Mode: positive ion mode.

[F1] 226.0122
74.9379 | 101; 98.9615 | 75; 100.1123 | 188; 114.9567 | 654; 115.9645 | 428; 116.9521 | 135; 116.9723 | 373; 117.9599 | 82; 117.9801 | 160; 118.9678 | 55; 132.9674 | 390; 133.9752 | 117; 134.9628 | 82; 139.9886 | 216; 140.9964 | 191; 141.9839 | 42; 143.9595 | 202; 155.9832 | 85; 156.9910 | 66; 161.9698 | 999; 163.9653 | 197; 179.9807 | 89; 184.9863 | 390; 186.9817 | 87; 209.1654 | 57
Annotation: Likely inorganic or metal-containing ion. (p = 0.80). Retention time: 7.0 min.

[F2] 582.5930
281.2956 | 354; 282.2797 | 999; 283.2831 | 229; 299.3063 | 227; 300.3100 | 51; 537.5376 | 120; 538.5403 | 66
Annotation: Likely N-[2-(hexadecanoylamino)ethyl]octadecanamide, CCCCCCCCCCCCCCCCCC(=O)NCCNC(=O)CCCCCCCCCCCCCCC or a close isomer (C36H72N2O2, [M+NH4]+). (p = 0.71). Retention time: 6.9 min.
Peak formulas, by exact mass: 281.2956 C18H37N2+ | 282.2797 C18H36NO+ | 299.3063 C18H39N2O+ | 537.5376 C34H69N2O2+ loss of C2H7N
Possible structures for C36H72N2O2 [M+NH4]+ (probability): N-[2-(hexadecanoylamino)ethyl]octadecanamide, CCCCCCCCCCCCCCCCCC(=O)NCCNC(=O)CCCCCCCCCCCCCCC: 0.71 | something else: 0.29

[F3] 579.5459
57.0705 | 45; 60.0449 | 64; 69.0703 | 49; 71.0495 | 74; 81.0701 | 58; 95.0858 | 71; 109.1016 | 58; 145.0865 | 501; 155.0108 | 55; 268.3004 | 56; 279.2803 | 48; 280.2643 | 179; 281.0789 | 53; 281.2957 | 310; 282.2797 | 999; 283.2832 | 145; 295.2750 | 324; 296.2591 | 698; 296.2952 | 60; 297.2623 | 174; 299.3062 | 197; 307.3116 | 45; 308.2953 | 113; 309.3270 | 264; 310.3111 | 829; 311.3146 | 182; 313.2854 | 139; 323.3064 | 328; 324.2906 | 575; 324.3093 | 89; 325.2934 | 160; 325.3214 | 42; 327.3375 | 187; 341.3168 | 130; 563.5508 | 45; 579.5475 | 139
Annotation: Likely formula C36H70N2O3 ([M+H]+, ion C36H71N2O3+). (p = 0.81). Retention time: 6.9 min.
Peak formulas, by exact mass: 57.0705 C4H9+ | 60.0449 C2H6NO+ | 69.0703 C5H9+ | 71.0495 C4H7O+ | 81.0701 C6H9+ | 95.0858 C7H11+ | 109.1016 C8H13+ | 145.0865 C7H13O3+ | 268.3004 C18H38N+ | 279.2803 C18H35N2+ | 280.2643 C18H34NO+ | 281.2957 C18H37N2+ | 282.2797 C18H36NO+ | 295.2750 C18H35N2O+ | 296.2591 C18H34NO2+ | 296.2952 C19H38NO+ | 299.3062 C18H39N2O+ | 307.3116 C20H39N2+ | 308.2953 C20H38NO+ | 309.3270 C20H41N2+ | 310.3111 C20H40NO+ | 313.2854 C18H37N2O2+ | 323.3064 C20H39N2O+ | 324.2906 C20H38NO2+ | 325.3214 C20H41N2O+ | 327.3375 C20H43N2O+ | 341.3168 C20H41N2O2+ | 579.5475 C36H71N2O3+ (precursor)
Possible structures for C36H70N2O3 [M+H]+ (probability): CCCCCCCCCCCCCCCC(=O)NCCN(C(C)=O)C(=O)CCCCCCCCCCCCCCC (in silico): 0.13 | CCCCCCCCCCCCCCCC(=O)N(CCNC(C)=O)C(=O)CCCCCCCCCCCCCCC (in silico): 0.03 | something else: 0.84

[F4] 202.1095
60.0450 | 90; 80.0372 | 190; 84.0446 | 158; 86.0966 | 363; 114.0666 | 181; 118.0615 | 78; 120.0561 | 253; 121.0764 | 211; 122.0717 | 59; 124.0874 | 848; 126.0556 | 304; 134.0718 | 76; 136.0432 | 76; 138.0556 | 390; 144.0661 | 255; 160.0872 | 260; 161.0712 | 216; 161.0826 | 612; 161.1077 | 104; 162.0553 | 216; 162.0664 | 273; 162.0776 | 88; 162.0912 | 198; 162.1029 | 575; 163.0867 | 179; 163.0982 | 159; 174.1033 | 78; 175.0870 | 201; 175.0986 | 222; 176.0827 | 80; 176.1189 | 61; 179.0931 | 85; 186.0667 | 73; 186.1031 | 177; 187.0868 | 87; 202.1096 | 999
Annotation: Tentative composition C10H12N5+. This spectrum alone may not be enough to confirm it. (p = 0.71). Retention time: 7.1 min.
Peak formulas, by exact mass: 80.0372 C4H4N2+• | 120.0561 C6H6N3+ loss of C4H6N2 | 121.0764 C7H9N2+ loss of C3H3N3 | 122.0717 C6H8N3+ loss of C4H4N2 | 124.0874 C6H10N3+ loss of C4H2N2 | 134.0718 C7H8N3+ loss of C3H4N2 | 160.0872 C9H10N3+ loss of CH2N2 | 161.0826 C8H9N4+ loss of C2H3N | 162.0776 C7H8N5+ loss of C3H4 | 162.0912 C8H10N4+• | 162.1029 C9H12N3+ loss of CN2 | 163.0982 C8H11N4+ loss of C2HN | 175.0986 C9H11N4+ loss of HCN | 202.1096 C10H12N5+ (precursor)

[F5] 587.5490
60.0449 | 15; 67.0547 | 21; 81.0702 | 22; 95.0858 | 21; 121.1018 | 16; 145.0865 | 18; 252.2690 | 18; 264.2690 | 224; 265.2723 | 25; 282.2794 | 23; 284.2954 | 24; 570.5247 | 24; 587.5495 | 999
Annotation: [M+Na]+ of C36H72N2O2; a weak lead is N-[2-(hexadecanoylamino)ethyl]octadecanamide, CCCCCCCCCCCCCCCCCC(=O)NCCNC(=O)CCCCCCCCCCCCCCC or something close to it. Another ion of the same compound would help confirm this. (p = 0.69). Retention time: 7.1 min.
Peak formulas, by exact mass: 60.0449 C2H6NO+ | 67.0547 C5H7+ | 81.0702 C6H9+ | 95.0858 C7H11+ | 121.1018 C9H13+ | 252.2690 C17H34N+ | 264.2690 C18H34N+ | 282.2794 C18H36NO+ | 284.2954 C18H38NO+ | 570.5247 C36H69NNaO2+ loss of NH3 | 587.5495 C36H72N2NaO2+ (precursor)

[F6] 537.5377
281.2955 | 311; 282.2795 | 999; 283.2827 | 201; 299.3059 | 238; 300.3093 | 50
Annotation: [M+H]+ of C34H68N2O2; a weak lead is N-[2-(hexadecanoylamino)ethyl]hexadecanamide, CCCCCCCCCCCCCCCC(=O)NCCNC(=O)CCCCCCCCCCCCCCC or something close to it. (p = 0.68). Retention time: 6.9 min.
Peak formulas, by exact mass: 281.2955 C18H37N2+ | 282.2795 C18H36NO+ | 299.3059 C18H39N2O+
Possible structures for C34H68N2O2 [M+H]+ (probability): N-[2-(hexadecanoylamino)ethyl]hexadecanamide, CCCCCCCCCCCCCCCC(=O)NCCNC(=O)CCCCCCCCCCCCCCC: 0.68 | something else: 0.32

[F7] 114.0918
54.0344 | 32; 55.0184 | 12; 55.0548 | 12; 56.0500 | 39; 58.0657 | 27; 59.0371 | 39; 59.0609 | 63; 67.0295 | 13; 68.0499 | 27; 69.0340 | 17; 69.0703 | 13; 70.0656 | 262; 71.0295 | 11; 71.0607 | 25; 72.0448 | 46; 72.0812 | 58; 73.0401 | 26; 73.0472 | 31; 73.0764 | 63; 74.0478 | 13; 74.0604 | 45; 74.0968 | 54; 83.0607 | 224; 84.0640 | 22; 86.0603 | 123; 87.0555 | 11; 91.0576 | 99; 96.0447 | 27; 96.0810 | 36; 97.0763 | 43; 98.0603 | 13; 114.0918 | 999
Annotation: Likely formula C6H11NO ([M+H]+, ion C6H12NO+). (p = 0.76). Retention time: 6.9 min.
Peak formulas, by exact mass: 54.0344 C3H4N+ loss of C3H8O | 55.0184 C3H3O+ loss of C3H9N | 55.0548 C4H7+ loss of C2H5NO | 56.0500 C3H6N+ loss of C3H6O | 58.0657 C3H8N+ loss of C3H4O | 68.0499 C4H6N+ loss of C2H6O | 69.0340 C4H5O+ loss of C2H7N | 69.0703 C5H9+ loss of CH3NO | 70.0656 C4H8N+ loss of C2H4O | 72.0448 C3H6NO+ loss of C3H6 | 72.0812 C4H10N+ loss of C2H2O | 74.0604 C3H8NO+ loss of C3H4 | 86.0603 C4H8NO+ loss of C2H4 | 96.0810 C6H10N+ loss of H2O | 98.0603 C5H8NO+ loss of CH4 | 114.0918 C6H12NO+ (precursor)
Possible structures for C6H11NO [M+H]+ (probability): Caprolactam, OC1=NCCCCC1: 0.48 | 3-iminohexan-2-one, CCCC(=N)C(C)=O: 0.06 | something else: 0.46

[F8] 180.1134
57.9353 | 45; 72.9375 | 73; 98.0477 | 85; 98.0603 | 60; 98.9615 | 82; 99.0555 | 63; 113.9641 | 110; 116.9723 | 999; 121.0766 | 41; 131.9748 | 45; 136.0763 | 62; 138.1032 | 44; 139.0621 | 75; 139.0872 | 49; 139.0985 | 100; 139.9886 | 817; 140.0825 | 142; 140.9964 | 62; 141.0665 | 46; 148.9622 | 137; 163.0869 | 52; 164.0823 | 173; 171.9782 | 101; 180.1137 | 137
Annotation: Tentative composition C9H14N3O+. Another ion of the same compound would help confirm this. Much of the strong signal is not assigned to this ion. Retention time: 7.0 min.

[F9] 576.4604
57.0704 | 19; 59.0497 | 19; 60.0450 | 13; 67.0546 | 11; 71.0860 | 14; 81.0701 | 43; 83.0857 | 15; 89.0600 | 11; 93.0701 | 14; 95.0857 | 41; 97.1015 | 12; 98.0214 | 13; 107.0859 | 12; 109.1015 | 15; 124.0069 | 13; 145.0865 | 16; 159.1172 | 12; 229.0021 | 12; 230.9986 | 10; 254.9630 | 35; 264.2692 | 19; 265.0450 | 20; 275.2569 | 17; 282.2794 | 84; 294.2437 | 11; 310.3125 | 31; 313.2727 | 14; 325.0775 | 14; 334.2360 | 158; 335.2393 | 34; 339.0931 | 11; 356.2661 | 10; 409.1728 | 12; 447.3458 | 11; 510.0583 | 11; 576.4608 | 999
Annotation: [M+Na]+ of C33H63NO5; a weak lead is CC(C)CCCCCCCCCCCC(=O)OC(CCCCCCCCCCC(C)C)CC(=O)NCC(=O)O or something close to it. Class: Carboxylic acids and derivatives. Another ion of the same compound would help confirm this. (p = 0.52). Retention time: 7.0 min.
Peak formulas, by exact mass: 57.0704 C4H9+ | 59.0497 C3H7O+ | 60.0450 C2H6NO+ | 67.0546 C5H7+ | 71.0860 C5H11+ | 81.0701 C6H9+ | 83.0857 C6H11+ | 93.0701 C7H9+ | 95.0857 C7H11+ | 97.1015 C7H13+ | 98.0214 C2H5NNaO2+ | 107.0859 C8H11+ | 109.1015 C8H13+ | 145.0865 C7H13O3+ | 159.1172 C12H15+ | 264.2692 C18H34N+ | 282.2794 C18H36NO+ | 294.2437 C18H32NO2+ | 310.3125 C20H40NO+ | 334.2360 C18H33NNaO3+ | 447.3458 C26H48NaO4+ | 576.4608 C33H63NNaO5+ (precursor)

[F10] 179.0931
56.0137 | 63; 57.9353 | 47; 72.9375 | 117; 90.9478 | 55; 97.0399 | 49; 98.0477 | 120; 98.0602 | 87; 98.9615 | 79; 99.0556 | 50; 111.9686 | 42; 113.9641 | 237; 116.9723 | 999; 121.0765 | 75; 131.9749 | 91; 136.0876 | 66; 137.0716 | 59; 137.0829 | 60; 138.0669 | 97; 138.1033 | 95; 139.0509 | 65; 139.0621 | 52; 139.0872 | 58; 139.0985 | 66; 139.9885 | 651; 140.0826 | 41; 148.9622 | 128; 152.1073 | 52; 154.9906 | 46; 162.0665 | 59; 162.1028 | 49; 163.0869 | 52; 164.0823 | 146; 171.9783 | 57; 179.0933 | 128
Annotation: Tentative composition C8H11N4O+. This spectrum alone may not be enough to confirm it. Much of the strong signal is not assigned to this ion. Retention time: 7.0 min.

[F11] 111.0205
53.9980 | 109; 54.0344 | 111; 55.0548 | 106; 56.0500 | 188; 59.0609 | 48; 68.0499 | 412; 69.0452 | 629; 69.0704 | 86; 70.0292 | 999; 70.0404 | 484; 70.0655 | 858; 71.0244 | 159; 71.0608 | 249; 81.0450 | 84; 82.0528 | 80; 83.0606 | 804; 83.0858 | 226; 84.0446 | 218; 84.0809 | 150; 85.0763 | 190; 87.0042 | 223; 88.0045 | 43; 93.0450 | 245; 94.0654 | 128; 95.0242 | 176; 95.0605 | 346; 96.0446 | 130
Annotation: Fragments with one fitting formula: 95.0242 C4H3N2O+, 71.0244 C2H3N2O+. Formula: undetermined. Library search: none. Retention time: 7.0 min.

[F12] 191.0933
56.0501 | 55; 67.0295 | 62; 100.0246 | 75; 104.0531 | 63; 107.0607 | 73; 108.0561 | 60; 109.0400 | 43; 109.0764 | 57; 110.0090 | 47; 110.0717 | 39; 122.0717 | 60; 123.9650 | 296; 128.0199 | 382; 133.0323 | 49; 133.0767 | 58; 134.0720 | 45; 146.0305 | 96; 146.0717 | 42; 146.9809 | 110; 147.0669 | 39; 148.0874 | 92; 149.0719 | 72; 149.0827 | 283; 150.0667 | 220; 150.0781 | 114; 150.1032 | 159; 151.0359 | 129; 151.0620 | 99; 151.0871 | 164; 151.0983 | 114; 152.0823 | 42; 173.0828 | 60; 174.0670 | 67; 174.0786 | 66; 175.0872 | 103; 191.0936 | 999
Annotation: Tentative composition C9H11N4O+. This spectrum alone may not be enough to confirm it. (p = 0.76). Retention time: 6.9 min.
Peak formulas, by exact mass: 56.0501 C3H6N+ | 67.0295 C3H3N2+ | 107.0607 C6H7N2+ loss of C3H4N2O | 108.0561 C5H6N3+ loss of C4H5NO | 109.0400 C5H5N2O+ loss of C4H6N2 | 109.0764 C6H9N2+ loss of C3H2N2O | 110.0717 C5H8N3+ loss of C4H3NO | 122.0717 C6H8N3+ loss of C3H3NO | 133.0767 C8H9N2+ loss of CH2N2O | 134.0720 C7H8N3+ loss of C2H3NO | 146.0717 C8H8N3+ loss of CH3NO | 147.0669 C7H7N4+ loss of C2H4O | 148.0874 C8H10N3+ loss of HNCO | 149.0719 C8H9N2O+ loss of CH2N2 | 149.0827 C7H9N4+ loss of C2H2O | 150.0667 C7H8N3O+ loss of C2H3N | 151.0620 C6H7N4O+ loss of C3H4 | 151.0871 C8H11N2O+ loss of CN2 | 152.0823 C7H10N3O+ loss of C2HN | 173.0828 C9H9N4+ loss of H2O | 174.0670 C9H8N3O+ loss of NH3 | 191.0936 C9H11N4O+ (precursor)

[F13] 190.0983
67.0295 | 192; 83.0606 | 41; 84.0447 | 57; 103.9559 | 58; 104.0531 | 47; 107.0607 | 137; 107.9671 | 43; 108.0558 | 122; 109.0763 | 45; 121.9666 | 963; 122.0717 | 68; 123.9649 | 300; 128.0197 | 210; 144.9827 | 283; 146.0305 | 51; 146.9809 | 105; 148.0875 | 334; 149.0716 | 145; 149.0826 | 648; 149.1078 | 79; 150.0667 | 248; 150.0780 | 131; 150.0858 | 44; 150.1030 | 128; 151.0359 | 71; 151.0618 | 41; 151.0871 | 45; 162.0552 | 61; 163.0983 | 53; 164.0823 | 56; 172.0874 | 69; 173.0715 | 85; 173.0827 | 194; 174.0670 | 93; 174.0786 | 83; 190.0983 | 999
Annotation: Tentative composition C10H12N3O+. This spectrum alone may not be enough to confirm it. Retention time: 7.1 min.

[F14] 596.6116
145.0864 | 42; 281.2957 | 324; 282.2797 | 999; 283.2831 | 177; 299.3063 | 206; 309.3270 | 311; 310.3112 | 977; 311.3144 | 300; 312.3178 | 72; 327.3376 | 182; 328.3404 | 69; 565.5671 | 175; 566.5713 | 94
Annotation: [M+NH4]+ of C37H74N2O2; a weak lead is N-[2-(heptadecanoylamino)ethyl]octadecanamide, CCCCCCCCCCCCCCCCCC(=O)NCCNC(=O)CCCCCCCCCCCCCCCC or something close to it. (p = 0.51). Retention time: 6.9 min.
Peak formulas, by exact mass: 281.2957 C18H37N2+ | 282.2797 C18H36NO+ | 299.3063 C18H39N2O+ | 309.3270 C20H41N2+ | 310.3112 C20H40NO+ | 327.3376 C20H43N2O+ | 565.5671 C36H73N2O2+ loss of CH5N
Possible structures for C37H74N2O2 [M+NH4]+ (probability): N-[2-(heptadecanoylamino)ethyl]octadecanamide, CCCCCCCCCCCCCCCCCC(=O)NCCNC(=O)CCCCCCCCCCCCCCCC: 0.51 | something else: 0.49

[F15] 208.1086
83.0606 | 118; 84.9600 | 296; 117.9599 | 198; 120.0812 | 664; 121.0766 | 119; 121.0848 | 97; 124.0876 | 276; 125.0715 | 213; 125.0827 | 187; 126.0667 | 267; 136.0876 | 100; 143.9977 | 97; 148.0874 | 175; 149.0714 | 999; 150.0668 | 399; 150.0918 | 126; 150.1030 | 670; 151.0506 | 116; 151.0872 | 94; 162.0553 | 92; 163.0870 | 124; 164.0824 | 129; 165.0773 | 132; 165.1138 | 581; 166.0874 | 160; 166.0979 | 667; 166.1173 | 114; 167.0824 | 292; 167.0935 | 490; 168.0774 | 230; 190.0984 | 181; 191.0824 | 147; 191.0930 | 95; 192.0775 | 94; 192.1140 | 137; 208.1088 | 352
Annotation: Tentative composition C10H14N3O2+. This scan alone may not settle the call. (p = 0.81). Retention time: 6.8 min.
Peak formulas, by exact mass: 83.0606 C4H7N2+ | 120.0812 C8H10N+ loss of C2H4N2O2 | 121.0766 C7H9N2+ loss of C3H5NO2 | 124.0876 C6H10N3+ loss of C4H4O2 | 125.0715 C6H9N2O+ loss of C4H5NO | 126.0667 C5H8N3O+ loss of C5H6O | 136.0876 C7H10N3+ loss of C3H4O2 | 148.0874 C8H10N3+ loss of C2H4O2 | 149.0714 C8H9N2O+ loss of C2H5NO | 150.0668 C7H8N3O+ loss of C3H6O | 150.0918 C9H12NO+ loss of CH2N2O | 150.1030 C8H12N3+ loss of C2H2O2 | 151.0506 C7H7N2O2+ loss of C3H7N | 151.0872 C8H11N2O+ loss of C2H3NO | 162.0553 C9H8NO2+ loss of CH6N2 | 163.0870 C9H11N2O+ loss of CH3NO | 164.0824 C8H10N3O+ loss of C2H4O | 166.0874 C9H12NO2+ loss of CH2N2 | 166.0979 C8H12N3O+ loss of C2H2O | 167.0824 C8H11N2O2+ loss of C2H3N | 168.0774 C7H10N3O2+ loss of C3H4 | 190.0984 C10H12N3O+ loss of H2O | 191.0824 C10H11N2O2+ loss of NH3 | 192.0775 C9H10N3O2+ loss of CH4 | 208.1088 C10H14N3O2+ (precursor)

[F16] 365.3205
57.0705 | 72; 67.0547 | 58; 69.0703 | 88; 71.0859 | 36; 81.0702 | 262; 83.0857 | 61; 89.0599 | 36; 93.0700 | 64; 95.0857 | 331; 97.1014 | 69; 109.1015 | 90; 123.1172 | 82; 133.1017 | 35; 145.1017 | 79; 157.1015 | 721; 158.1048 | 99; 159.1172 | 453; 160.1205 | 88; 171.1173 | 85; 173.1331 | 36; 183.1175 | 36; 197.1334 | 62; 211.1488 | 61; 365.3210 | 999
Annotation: Likely formula C27H44O2 ([M+H-2H2O]+, ion C27H41+). Class: Steroids and steroid derivatives. (p = 0.81). Retention time: 6.9 min.
Peak formulas, by exact mass: 57.0705 C4H9+ | 67.0547 C5H7+ | 69.0703 C5H9+ | 71.0859 C5H11+ | 81.0702 C6H9+ | 83.0857 C6H11+ | 93.0700 C7H9+ | 95.0857 C7H11+ | 97.1014 C7H13+ | 109.1015 C8H13+ | 123.1172 C9H15+ | 133.1017 C10H13+ | 145.1017 C11H13+ | 157.1015 C12H13+ | 159.1172 C12H15+ | 171.1173 C13H15+ | 173.1331 C13H17+ | 183.1175 C14H15+ | 197.1334 C15H17+ | 211.1488 C16H19+ | 365.3210 C27H41+ (precursor)

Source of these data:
Source: Mus musculus
Instrument: Q Exactive
Sample metadata: material: feces
Project: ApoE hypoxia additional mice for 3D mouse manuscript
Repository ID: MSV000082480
